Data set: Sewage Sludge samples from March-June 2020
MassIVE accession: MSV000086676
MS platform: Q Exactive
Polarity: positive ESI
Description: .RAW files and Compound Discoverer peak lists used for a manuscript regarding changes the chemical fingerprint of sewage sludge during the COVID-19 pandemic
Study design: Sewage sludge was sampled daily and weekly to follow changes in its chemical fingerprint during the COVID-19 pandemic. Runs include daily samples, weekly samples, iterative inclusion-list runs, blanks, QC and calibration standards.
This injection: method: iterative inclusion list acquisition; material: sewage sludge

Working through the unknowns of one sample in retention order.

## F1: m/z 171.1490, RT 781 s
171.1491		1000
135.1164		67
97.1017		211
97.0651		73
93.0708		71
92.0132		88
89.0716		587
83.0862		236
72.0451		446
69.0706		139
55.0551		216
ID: C9H19N2O+; most likely C9H18N2O as [M+H]+. No structure assigned.
Assigned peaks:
- 55.0551 C4H7+ loss of C5H12N2O
- 69.0706 C5H9+ loss of C4H10N2O
- 72.0451 C3H6NO+ loss of C6H13N
- 83.0862 C6H11+ loss of C3H8N2O
- 89.0716 C3H9N2O+ loss of C6H10
- 93.0708 C7H9+ loss of C2H10N2O
- 97.0651 C6H9O+ loss of C3H10N2
- 97.1017 C7H13+ loss of C2H6N2O
- 171.1491 C9H19N2O+ (precursor)
Chance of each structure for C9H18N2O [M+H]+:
- 3-Cyclohexyl-1,1-dimethylurea, CN(C)C(=O)NC1CCCCC1: 0.48
- something else: 0.52

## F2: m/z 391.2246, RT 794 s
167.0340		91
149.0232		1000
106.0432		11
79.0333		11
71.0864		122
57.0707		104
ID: Fragments with one fitting formula: 149.0232 C8H5O3+. Often a marker: 149.0232 (phthalate); isomers are possible. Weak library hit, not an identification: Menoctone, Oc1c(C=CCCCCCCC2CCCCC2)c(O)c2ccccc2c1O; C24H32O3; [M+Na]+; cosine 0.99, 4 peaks.

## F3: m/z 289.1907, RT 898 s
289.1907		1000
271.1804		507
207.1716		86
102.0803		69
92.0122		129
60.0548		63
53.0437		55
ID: Ion formula probably C17H25N2O2+.
Assigned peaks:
- 271.1804 C17H23N2O+ loss of H2O
- 289.1907 C17H25N2O2+ (precursor)
